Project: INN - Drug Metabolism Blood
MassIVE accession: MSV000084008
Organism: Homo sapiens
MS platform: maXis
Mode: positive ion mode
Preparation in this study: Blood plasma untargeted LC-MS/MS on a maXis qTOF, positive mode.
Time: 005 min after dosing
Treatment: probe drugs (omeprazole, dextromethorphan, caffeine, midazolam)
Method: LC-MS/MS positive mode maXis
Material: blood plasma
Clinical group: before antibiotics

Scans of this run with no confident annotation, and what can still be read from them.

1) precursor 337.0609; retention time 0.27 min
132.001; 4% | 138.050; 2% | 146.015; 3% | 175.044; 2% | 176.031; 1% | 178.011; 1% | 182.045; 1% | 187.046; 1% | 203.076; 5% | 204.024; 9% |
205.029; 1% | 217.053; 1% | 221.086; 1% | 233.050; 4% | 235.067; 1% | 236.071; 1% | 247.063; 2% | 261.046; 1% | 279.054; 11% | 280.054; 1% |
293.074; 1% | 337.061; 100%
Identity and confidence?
Formula candidates: C13H13N4O5S+ 0.24. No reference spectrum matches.

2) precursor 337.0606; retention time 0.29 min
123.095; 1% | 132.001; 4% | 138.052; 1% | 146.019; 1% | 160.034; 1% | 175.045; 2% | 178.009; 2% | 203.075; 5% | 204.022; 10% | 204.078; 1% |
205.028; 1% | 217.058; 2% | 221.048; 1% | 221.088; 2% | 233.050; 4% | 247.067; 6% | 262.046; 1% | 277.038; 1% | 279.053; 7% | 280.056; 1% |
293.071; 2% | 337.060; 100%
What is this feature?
Losses from the precursor: CO2 to 293.071, C2H4O2 to 277.038. Formula candidates: C13H13N4O5S+ 0.21. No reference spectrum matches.

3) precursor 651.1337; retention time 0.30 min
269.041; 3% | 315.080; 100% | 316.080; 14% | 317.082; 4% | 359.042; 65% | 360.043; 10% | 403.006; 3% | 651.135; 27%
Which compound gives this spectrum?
Formula candidates: C32H27O15+ 0.26; C30H28NaO15+ 0.11. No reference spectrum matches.

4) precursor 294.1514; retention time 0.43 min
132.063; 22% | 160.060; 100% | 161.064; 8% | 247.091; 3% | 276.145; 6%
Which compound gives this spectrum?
Ion C12H24NO7+, likely [M+H]+ of C12H23NO7; structure open. Class: Carboxylic acids and derivatives.
Annotated peaks: m/z 160.060 C6H10NO4+; m/z 276.145 C12H22NO6+ (H2O lost)

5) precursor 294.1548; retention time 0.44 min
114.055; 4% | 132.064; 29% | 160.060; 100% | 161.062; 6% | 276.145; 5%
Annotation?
Ion C12H24NO7+, likely [M+H]+ of C12H23NO7; structure open. Class: Carboxylic acids and derivatives.
Annotated peaks: m/z 114.055 C5H8NO2+; m/z 132.064 C5H10NO3+; m/z 160.060 C6H10NO4+; m/z 276.145 C12H22NO6+ (H2O lost)

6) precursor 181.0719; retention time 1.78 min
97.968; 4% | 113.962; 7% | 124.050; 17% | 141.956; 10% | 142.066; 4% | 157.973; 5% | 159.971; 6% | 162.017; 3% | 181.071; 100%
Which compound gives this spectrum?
Likely Theophylline, Cn1c(=O)c2[nH]cnc2n(C)c1=O (C7H8N4O2, [M+H]+).

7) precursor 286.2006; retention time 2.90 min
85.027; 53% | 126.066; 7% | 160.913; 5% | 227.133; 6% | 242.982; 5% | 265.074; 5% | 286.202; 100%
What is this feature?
Best ion formula, uncertain: C15H28NO4+. Class: Fatty Acyls.
Annotated peaks: m/z 85.027 C4H5O2+; m/z 286.202 C15H28NO4+ (precursor)

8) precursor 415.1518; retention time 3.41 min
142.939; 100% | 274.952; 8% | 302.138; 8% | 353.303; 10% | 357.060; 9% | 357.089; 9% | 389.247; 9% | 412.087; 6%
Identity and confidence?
Formula candidates: C21H29ClKN2O2+ 0.53. If right, neutral C21H29ClN2O2, [M+K]+. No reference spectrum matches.

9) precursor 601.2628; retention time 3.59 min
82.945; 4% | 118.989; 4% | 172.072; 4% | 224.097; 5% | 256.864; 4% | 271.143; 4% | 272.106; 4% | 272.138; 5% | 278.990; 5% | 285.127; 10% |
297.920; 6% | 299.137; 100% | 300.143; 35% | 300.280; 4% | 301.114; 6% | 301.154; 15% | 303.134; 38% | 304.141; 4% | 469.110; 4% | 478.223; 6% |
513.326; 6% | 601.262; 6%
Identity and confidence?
Ion C33H37N4O7+, likely [M+H]+ of C33H36N4O7; structure open. Class: Tetrapyrroles and derivatives.
Annotated peaks: m/z 172.072 C6H10N3O3+; m/z 272.138 C15H18N3O2+; m/z 285.127 C21H17O+; m/z 301.114 C11H17N4O6+; m/z 478.223 C28H32NO6+; m/z 601.262 C33H37N4O7+ (precursor)

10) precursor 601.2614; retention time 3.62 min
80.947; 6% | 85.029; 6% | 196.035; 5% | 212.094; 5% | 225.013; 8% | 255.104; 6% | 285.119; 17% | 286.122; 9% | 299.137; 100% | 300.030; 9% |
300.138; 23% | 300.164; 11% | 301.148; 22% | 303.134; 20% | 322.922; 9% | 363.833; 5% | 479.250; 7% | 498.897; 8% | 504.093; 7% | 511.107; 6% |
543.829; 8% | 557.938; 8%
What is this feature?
Best ion formula, uncertain: C33H37N4O7+. This scan alone may not settle the call.
Annotated peaks: m/z 85.029 C4H5O2+; m/z 196.035 C7H6N3O4+; m/z 225.013 C8H5N2O6+; m/z 255.104 C16H15O3+; m/z 285.119 C11H17N4O5+

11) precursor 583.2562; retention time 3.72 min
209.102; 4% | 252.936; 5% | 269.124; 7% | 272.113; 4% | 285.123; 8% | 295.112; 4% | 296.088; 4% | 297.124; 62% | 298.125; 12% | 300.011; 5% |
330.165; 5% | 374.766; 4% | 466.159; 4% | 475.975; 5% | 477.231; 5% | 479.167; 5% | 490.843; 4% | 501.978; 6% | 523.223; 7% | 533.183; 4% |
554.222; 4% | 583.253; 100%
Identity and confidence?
Best ion formula, uncertain: C33H35N4O6+.
Annotated peaks: m/z 269.124 C11H17N4O4+; m/z 272.113 C12H18NO6+; m/z 285.123 C16H17N2O3+; m/z 295.112 C22H15O+; m/z 296.088 C12H14N3O6+; m/z 330.165 C14H24N3O6+; m/z 466.159 C31H20N3O2+; m/z 479.167 C28H23N4O4+; m/z 523.223 C32H31N2O5+ (CH4N2O lost); m/z 554.222 C32H32N3O6+ (CH3N lost); m/z 583.253 C33H35N4O6+ (precursor)

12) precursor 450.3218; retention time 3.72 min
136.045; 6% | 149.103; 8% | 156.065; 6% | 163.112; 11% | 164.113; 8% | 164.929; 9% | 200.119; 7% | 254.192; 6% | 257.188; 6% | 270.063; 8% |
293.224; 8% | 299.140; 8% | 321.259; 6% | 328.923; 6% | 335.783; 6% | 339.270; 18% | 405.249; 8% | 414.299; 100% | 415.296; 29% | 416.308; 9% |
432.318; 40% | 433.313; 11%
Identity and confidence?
Ion C26H44NO5+, likely [M+H]+ of C26H43NO5; structure open. Class: Steroids and steroid derivatives.
Annotated peaks: m/z 156.065 C7H10NO3+; m/z 163.112 C11H15O+; m/z 257.188 C18H25O+; m/z 321.259 C24H33+; m/z 339.270 C24H35O+; m/z 414.299 C26H40NO3+ (2 H2O lost)
Structure candidates for C26H43NO5 [M+H]+, most likely first: glycodeoxycholic acid, CC(CCC(=O)NCC(=O)O)C1CCC2C3CCC4CC(O)CCC4(C)C3CC(O)C12C (0.30); Glycohyodeoxycholic acid, CC(CCC(=O)NCC(=O)O)C1CCC2C3CC(O)C4CC(O)CCC4(C)C3CCC12C (0.24); something else (0.46)

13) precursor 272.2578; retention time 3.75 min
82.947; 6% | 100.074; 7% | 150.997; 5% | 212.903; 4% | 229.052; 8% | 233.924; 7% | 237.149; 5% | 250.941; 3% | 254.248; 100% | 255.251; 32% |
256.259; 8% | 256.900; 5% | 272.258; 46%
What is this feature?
Ion formula C16H34NO2+; adduct and structure open. This scan alone may not settle the call.
Annotated peaks: m/z 254.248 C16H32NO+ (H2O lost); m/z 272.258 C16H34NO2+ (precursor)
Structure candidates for C16H33NO2 [M+H]+, most likely first: 3-dehydrohexadecasphinganine, CCCCCCCCCCCCCC(=O)C(N)CO (0.14); something else (0.86)

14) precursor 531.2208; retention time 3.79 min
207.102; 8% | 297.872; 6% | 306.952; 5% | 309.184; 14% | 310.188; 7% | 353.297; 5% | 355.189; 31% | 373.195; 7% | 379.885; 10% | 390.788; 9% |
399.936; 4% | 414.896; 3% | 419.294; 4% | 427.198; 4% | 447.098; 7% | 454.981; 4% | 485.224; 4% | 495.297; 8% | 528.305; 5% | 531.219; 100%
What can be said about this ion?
Ion formula C26H36NaO10+; adduct and structure open. This scan alone may not settle the call.

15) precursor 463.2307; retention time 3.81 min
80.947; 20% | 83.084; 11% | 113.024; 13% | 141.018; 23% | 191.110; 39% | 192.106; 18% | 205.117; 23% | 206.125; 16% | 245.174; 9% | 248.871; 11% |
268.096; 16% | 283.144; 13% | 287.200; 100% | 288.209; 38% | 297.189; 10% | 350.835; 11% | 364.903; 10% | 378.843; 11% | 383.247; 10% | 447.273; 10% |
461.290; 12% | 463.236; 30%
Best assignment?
Best ion formula, uncertain: C25H35O8+. This scan alone may not settle the call.
Annotated peaks: m/z 83.084 C6H11+; m/z 113.024 C5H5O3+; m/z 141.018 C6H5O4+; m/z 245.174 C13H25O4+; m/z 287.200 C19H27O2+; m/z 297.189 C13H29O7+; m/z 463.236 C25H35O8+ (precursor)

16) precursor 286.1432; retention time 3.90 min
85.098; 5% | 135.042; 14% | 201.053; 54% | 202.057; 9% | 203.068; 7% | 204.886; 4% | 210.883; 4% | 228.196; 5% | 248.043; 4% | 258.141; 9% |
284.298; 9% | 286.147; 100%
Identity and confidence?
Ion formula C17H20NO3+; adduct and structure open. Class: Benzodioxoles. This scan alone may not settle the call.
Annotated peaks: m/z 201.053 C12H9O3+ (C5H11N lost); m/z 286.147 C17H20NO3+ (precursor)

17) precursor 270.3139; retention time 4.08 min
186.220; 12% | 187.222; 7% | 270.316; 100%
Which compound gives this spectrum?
Best ion formula, uncertain: C18H40N+.
Annotated peaks: m/z 186.220 C12H28N+ (C6H12 lost); m/z 270.316 C18H40N+ (precursor)

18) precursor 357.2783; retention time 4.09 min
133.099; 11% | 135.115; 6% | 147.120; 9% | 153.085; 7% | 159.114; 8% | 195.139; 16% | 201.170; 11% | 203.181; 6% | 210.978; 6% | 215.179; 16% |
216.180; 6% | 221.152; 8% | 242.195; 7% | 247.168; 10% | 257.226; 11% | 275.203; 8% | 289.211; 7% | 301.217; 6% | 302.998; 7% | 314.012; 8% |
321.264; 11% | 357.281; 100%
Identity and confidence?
Best ion formula, uncertain: C24H37O2+.

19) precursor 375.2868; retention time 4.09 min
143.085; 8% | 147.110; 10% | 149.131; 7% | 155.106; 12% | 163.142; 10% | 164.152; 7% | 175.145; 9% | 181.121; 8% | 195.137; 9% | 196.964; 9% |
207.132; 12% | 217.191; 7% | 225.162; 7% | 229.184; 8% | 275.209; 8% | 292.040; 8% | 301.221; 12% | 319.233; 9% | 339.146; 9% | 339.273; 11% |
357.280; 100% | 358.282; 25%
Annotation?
Best ion formula, uncertain: C24H39O3+.
Annotated peaks: m/z 143.085 C11H11+; m/z 149.131 C11H17+; m/z 155.106 C9H15O2+; m/z 181.121 C11H17O2+; m/z 195.137 C12H19O2+; m/z 357.280 C24H37O2+ (H2O lost)

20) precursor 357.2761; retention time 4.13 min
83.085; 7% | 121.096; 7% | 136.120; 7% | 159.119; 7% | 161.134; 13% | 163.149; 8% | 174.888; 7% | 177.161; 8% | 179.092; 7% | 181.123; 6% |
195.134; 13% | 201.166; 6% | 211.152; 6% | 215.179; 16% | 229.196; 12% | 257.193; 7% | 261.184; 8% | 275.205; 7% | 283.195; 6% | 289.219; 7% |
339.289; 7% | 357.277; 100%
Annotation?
Ion formula C24H37O2+; adduct and structure open. This scan alone may not settle the call.

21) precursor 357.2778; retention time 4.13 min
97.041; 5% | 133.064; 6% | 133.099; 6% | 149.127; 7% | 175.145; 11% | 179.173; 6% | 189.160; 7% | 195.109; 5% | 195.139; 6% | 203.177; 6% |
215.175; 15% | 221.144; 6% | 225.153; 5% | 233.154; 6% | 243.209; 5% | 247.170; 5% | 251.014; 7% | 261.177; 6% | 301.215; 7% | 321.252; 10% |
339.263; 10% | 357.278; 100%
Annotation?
Best ion formula, uncertain: C24H37O2+.

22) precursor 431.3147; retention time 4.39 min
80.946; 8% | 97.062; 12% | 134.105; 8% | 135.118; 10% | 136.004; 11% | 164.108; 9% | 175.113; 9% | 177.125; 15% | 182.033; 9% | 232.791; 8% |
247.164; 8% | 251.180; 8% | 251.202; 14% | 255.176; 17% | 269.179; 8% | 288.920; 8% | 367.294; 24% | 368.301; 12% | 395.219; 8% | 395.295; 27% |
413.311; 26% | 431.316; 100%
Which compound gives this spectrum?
Best ion formula, uncertain: C27H43O4+.
